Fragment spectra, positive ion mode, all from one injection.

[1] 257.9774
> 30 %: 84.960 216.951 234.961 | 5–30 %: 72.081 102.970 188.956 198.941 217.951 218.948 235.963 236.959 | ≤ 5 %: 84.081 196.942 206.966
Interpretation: Reads as inorganic or metal-containing ion. Confidence 0.80. Retention 1.0 min.

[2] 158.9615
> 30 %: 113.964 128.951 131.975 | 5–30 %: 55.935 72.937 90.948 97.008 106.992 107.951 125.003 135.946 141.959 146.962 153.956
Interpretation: Reads as inorganic or metal-containing ion. Confidence 0.80. Retention 1.0 min.

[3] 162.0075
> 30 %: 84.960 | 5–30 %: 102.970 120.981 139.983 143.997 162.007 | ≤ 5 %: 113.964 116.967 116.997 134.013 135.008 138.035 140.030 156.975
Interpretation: Reads as inorganic or metal-containing ion. Confidence 0.80. Retention 1.0 min.

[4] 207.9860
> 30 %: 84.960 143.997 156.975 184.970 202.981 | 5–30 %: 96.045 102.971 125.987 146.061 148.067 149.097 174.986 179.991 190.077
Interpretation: Mass differences fit CO to 179.991. Retention 1.0 min.

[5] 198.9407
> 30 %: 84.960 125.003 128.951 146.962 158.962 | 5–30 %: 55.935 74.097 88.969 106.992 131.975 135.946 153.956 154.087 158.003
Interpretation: Reads as inorganic or metal-containing ion. Confidence 0.80. Retention 1.0 min.

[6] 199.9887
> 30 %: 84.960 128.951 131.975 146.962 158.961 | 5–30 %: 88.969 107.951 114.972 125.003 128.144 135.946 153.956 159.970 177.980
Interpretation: Reads as inorganic or metal-containing ion. Confidence 0.80. Retention 1.0 min.

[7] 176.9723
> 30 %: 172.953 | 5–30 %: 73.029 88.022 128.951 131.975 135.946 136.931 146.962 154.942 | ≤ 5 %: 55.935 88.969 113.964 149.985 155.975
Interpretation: Reads as inorganic or metal-containing ion. A better scan would help confirm this. Confidence 0.78. Retention 1.1 min.

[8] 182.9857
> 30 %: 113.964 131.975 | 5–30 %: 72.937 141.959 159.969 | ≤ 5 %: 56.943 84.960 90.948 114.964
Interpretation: Reads as inorganic or metal-containing ion. Confidence 0.80. Retention 1.1 min.

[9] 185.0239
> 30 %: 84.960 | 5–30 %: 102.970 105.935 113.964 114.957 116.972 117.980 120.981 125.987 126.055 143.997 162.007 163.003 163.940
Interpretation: Reads as inorganic or metal-containing ion. Confidence 0.80. Retention 1.1 min.

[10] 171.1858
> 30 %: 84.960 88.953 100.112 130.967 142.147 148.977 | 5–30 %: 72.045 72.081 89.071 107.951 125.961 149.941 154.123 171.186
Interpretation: Likely formula C10H22N2 ([M+H]+, ion C10H23N2+). Some main peaks are unassigned, so the spectrum may be mixed. Retention 1.1 min.

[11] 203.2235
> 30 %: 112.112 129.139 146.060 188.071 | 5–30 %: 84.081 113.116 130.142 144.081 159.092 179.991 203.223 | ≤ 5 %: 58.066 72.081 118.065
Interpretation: Spermine, NCCCNCCCCNCCCN; C10H26N4, [M+H]+. No standard was run. Some main peaks are unassigned, so the spectrum may be mixed. Retention 1.1 min.

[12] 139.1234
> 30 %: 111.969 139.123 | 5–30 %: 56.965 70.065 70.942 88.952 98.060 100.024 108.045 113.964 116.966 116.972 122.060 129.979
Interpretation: Ion formula C8H15N2+; adduct and structure open. A better scan would help confirm this. Some main peaks are unassigned, so the spectrum may be mixed. Retention 1.1 min.

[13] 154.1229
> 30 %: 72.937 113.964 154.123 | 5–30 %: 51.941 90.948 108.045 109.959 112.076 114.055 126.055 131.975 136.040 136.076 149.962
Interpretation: Ion formula probably C9H16NO+. A better scan would help confirm this. Some main peaks are unassigned, so the spectrum may be mixed. Retention 1.1 min.

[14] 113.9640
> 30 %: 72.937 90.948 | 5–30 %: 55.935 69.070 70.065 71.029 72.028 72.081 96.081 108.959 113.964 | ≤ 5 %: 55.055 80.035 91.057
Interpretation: Likely iron adduct ion: FeC2H4NO+. Confidence 0.97. Retention 1.1 min.

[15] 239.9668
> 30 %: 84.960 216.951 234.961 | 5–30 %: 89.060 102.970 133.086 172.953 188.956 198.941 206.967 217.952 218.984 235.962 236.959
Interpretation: Reads as inorganic or metal-containing ion. Confidence 0.80. Retention 1.1 min.

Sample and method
Source: Homo sapiens
Instrument: Q Exactive
Preparation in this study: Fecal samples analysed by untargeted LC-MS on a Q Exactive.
Clinical group: inflammatory bowel disease
Material: feces
Title: IBD Stool Samples Metabolomics
Keywords: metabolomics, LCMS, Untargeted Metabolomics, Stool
